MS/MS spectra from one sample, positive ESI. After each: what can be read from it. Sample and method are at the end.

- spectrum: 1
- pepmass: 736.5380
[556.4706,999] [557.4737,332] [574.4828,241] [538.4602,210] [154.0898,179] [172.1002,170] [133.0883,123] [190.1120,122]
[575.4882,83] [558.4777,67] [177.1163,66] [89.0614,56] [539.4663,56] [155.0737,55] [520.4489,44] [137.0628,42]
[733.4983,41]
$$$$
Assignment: Mass differences fit C6H10O5 to 574.4828, C6H12O6 to 556.4706. Small ions: 89.0614 C4H9O2+. No confident formula. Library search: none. Retention time: 498 s.

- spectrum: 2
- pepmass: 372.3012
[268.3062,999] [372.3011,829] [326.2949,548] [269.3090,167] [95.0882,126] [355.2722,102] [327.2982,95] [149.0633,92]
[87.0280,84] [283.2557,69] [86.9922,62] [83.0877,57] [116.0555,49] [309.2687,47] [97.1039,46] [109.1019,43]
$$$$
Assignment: Mass differences fit NH3 to 355.2722, CH2O2 to 326.2949. Small ions: 83.0877 C6H11+. No confident formula. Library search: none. Retention time: 502 s.

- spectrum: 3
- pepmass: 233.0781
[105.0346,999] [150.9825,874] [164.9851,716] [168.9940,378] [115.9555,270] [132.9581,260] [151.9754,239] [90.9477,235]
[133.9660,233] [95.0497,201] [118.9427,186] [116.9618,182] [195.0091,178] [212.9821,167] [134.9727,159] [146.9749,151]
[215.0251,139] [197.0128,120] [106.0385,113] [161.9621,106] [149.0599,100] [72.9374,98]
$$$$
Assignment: Ion formula probably C11H14NaO4+. This ion alone may not settle the call. Some main peaks are unassigned, so the spectrum may be mixed. Retention time: 749 s.

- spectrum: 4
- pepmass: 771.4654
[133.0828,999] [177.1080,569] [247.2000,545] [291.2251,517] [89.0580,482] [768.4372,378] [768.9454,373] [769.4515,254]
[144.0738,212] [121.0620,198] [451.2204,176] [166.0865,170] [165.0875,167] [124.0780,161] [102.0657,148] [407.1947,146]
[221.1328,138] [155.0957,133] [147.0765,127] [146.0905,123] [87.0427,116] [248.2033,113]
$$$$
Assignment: Small ions: 124.0780 C7H10NO+, 87.0427 C4H7O2+. No confident formula. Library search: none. Retention time: 415 s.

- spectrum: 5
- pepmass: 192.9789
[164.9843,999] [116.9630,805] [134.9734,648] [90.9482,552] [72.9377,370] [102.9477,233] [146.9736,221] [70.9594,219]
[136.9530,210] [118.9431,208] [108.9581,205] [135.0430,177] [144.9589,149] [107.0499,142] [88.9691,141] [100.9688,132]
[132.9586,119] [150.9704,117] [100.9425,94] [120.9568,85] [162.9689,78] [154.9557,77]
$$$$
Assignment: Reads as inorganic or metal-containing ion. Retention time: 742 s.

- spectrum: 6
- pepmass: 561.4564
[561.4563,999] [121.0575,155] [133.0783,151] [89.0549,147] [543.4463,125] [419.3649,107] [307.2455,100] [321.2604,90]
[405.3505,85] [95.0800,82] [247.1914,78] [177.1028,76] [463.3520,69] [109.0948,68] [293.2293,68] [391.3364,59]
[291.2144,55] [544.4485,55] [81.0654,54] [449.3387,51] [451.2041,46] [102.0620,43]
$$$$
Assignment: Mass differences fit H2O to 543.4463. No confident formula. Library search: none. Retention time: 413 s.

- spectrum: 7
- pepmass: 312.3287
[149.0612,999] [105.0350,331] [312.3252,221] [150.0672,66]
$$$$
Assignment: Ion formula probably C20H42NO+. The call may need more than this one scan. Some main peaks are unassigned, so the spectrum may be mixed. Retention time: 596 s.

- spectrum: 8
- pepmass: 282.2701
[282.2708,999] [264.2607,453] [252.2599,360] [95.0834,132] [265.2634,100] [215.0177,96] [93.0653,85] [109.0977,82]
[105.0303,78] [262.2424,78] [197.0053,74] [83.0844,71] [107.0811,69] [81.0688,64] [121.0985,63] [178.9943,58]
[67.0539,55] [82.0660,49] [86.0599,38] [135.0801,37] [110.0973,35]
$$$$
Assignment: Mass differences fit H2O to 264.2607, CH2O to 252.2599. Small ions: 82.0660 C5H8N+. No confident formula. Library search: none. Retention time: 377 s.

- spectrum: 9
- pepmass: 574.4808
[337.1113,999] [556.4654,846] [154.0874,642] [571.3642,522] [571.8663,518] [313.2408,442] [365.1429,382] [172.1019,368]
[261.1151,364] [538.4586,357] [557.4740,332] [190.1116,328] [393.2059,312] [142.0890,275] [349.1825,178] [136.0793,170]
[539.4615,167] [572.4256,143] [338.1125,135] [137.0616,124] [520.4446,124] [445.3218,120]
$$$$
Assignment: Mass differences fit H2O to 556.4654, 2 H2O to 538.4586, 3 H2O to 520.4446. No confident formula. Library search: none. Retention time: 534 s.

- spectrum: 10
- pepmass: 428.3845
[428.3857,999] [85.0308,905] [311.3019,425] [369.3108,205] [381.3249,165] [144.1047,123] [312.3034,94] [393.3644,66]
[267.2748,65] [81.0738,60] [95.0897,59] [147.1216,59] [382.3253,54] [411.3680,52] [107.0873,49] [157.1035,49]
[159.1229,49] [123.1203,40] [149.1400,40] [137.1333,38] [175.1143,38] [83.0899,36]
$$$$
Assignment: Mass differences fit C3H9N to 369.3108. Small ions: 107.0873 C8H11+. No confident formula. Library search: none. Retention time: 480 s.

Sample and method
Sample origin: Homo sapiens
MS platform: maXis
Preparation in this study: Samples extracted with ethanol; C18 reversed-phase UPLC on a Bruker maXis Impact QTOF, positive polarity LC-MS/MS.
Clinical group: healthy late preterm infant
Method: C18 RP-UPLC maXis Impact positive mode
Material: feces
Keywords: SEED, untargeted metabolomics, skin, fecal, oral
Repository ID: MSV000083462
